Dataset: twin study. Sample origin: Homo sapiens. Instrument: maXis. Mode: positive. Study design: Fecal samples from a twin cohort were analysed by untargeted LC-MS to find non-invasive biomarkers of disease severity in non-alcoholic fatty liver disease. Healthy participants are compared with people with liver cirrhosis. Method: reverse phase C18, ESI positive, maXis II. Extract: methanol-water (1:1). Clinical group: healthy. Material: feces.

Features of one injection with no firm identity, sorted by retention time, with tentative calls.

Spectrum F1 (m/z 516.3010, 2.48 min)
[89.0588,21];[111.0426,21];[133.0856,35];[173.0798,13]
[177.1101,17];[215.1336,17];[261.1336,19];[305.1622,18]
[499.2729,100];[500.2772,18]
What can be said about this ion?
C22H46NO12+; most likely C22H42O12 as [M+NH4]+. No structure assigned. Confidence 0.76.
Chance of each structure for C22H42O12 [M+NH4]+: OCCOCCOCCOCCOC1COC2C(OCCOCCOCCOCCO)COC12 (0.46); O=C(CCCCC(=O)OCCOCCOCCOCCO)OCCOCCOCCOCCO (0.07); none of these (0.47)
Annotated peaks: m/z 499.2729 C22H43O12+; m/z 261.1336 C15H19NO3+•; m/z 177.1101 C8H17O4+; m/z 173.0798 C8H13O4+; m/z 133.0856 C6H13O3+; m/z 111.0426 C6H7O2+; m/z 89.0588 C4H9O2+

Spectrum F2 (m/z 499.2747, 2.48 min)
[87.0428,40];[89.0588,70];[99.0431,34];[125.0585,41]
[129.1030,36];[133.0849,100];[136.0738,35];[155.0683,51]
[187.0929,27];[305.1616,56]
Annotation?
Fragments with one fitting formula: 89.0588 C4H9O2+, 87.0428 C4H7O2+. Often a marker: 89.0588 (polyethylene glycol unit); isomers are possible.

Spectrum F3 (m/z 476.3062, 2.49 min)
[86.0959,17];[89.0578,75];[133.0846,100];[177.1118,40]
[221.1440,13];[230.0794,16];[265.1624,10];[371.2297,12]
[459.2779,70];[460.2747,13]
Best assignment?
Likely decaethylene glycol, OCCOCCOCCOCCOCCOCCOCCOCCOCCOCCO (C20H42O11, [M+NH4]+). Class: Organooxygen compounds. Confidence 0.85.
Chance of each structure for C20H42O11 [M+NH4]+: decaethylene glycol, OCCOCCOCCOCCOCCOCCOCCOCCOCCOCCO (0.85); none of these (0.15)
Annotated peaks: m/z 460.2747 C19H42NO11+; m/z 459.2779 C20H43O11+; m/z 371.2297 C19H33NO6+•; m/z 177.1118 C8H17O4+ (piece *CCOCCOCCOCCO); m/z 133.0846 C6H13O3+ (piece *CCOCCOCCO)

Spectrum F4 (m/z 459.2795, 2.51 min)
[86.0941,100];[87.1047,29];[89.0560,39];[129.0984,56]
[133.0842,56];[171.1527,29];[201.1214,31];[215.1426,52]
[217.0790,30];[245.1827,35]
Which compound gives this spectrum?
Unassigned.

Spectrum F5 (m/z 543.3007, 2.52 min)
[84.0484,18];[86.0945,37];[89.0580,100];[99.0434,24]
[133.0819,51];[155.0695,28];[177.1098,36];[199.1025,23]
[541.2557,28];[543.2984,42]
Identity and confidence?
Fragments with one fitting formula: 155.0695 C8H11O3+, 89.0580 C4H9O2+. Often a marker: 89.0580 (polyethylene glycol unit); isomers are possible.

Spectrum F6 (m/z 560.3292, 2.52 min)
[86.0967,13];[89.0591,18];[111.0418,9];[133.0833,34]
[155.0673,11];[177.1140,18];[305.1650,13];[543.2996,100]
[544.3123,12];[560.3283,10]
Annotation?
C24H50NO13+; most likely C24H46O13 as [M+NH4]+. No structure assigned. This scan alone may not settle the call. Confidence 0.86.
Annotated peaks: m/z 560.3283 C24H50NO13+ (precursor); m/z 543.2996 C24H47O13+; m/z 177.1140 C11H15NO+•; m/z 89.0591 C4H9O2+

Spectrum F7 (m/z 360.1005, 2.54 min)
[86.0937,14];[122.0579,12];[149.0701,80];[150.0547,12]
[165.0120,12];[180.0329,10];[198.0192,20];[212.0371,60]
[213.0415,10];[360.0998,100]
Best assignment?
[M+H]+ of C17H17N3O4S; a weak lead is Omeprazole sulfide 5-carboxylic acid, COc1ccc2nc(SCc3ncc(C(=O)O)c(OC)c3C)[nH]c2c1 or something close to it. Confidence 0.66.
Chance of each structure for C17H17N3O4S [M+H]+: Omeprazole sulfide 5-carboxylic acid, COc1ccc2nc(SCc3ncc(C(=O)O)c(OC)c3C)[nH]c2c1 (0.46); COC(=O)c1c[nH]c(CSc2nc3ccc(OC)cc3[nH]2)c(C)c1=O (in silico) (0.07); none of these (0.47)
Annotated peaks: m/z 360.0998 C17H18N3O4S+ (precursor); m/z 212.0371 C9H10NO3S+; m/z 198.0192 C8H8NO3S+; m/z 180.0329 C8H8N2OS+•; m/z 150.0547 C8H8NO2+; m/z 149.0701 C8H9N2O+

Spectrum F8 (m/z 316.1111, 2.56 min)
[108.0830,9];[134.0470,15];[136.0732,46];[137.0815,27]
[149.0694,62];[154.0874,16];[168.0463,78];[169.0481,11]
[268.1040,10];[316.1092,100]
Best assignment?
Likely Omeprazole 4-desmethylthioether, COc1ccc2nc(SCc3[nH]cc(C)c(=O)c3C)[nH]c2c1 (C16H17N3O2S, [M+H]+). Class: Benzimidazoles. Confidence 0.89.
Chance of each structure for C16H17N3O2S [M+H]+: Omeprazole 4-desmethylthioether, COc1ccc2nc(SCc3[nH]cc(C)c(=O)c3C)[nH]c2c1 (0.89); none of these (0.11)
Annotated peaks: m/z 316.1092 C16H18N3O2S+ (precursor); m/z 168.0463 C8H10NOS+ (piece *SCc1[nH]cc(C)c(=O)c1C); m/z 149.0694 C8H9N2O+ (piece *c1nc2ccc(OC)cc2[nH]1); m/z 137.0815 C8H11NO+•; m/z 134.0470 C7H6N2O+•

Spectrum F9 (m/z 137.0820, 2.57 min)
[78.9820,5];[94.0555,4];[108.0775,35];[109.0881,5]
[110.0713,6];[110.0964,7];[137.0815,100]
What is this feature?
Ion formula probably C6H9N4+.

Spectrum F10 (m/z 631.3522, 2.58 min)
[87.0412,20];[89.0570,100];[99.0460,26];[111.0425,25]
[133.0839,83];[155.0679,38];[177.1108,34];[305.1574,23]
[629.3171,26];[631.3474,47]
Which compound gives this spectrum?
No annotation.

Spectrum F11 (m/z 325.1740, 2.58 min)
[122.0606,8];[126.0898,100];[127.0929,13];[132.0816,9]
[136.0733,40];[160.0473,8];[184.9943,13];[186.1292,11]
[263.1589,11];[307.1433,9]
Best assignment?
Ion formula probably C16H25N2O5+. This scan alone may not settle the call. Confidence 0.71.
Annotated peaks: m/z 126.0898 C7H12NO+

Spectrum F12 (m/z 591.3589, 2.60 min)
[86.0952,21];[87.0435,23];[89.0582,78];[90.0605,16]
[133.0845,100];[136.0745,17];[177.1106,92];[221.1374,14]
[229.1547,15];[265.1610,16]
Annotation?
Fragments with one fitting formula: 89.0582 C4H9O2+, 87.0435 C4H7O2+, 86.0952 C5H12N+. Often a marker: 89.0582 (polyethylene glycol unit), 86.0952 (leucine or isoleucine immonium); isomers are possible.

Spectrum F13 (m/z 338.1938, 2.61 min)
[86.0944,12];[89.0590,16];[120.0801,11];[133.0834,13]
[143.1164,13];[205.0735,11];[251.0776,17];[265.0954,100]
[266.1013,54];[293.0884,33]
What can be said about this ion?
Fragments with one fitting formula: 120.0801 C8H10N+, 89.0590 C4H9O2+. Often a marker: 89.0590 (polyethylene glycol unit); isomers are possible.

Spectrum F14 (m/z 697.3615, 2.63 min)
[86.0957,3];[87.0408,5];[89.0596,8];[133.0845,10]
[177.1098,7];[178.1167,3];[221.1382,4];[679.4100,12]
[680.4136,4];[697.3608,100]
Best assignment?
Fragments with one fitting formula: 89.0596 C4H9O2+, 86.0957 C5H12N+. Often a marker: 89.0596 (polyethylene glycol unit), 86.0957 (leucine or isoleucine immonium); isomers are possible.

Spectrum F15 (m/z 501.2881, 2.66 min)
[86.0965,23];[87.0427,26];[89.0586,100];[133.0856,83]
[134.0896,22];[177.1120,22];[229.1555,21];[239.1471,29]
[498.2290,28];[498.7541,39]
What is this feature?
Fragments with one fitting formula: 133.0856 C6H13O3+, 89.0586 C4H9O2+, 87.0427 C4H7O2+, 86.0965 C5H12N+. Often a marker: 133.0856 (polyethylene glycol unit), 89.0586 (polyethylene glycol unit), 86.0965 (leucine or isoleucine immonium); isomers are possible.
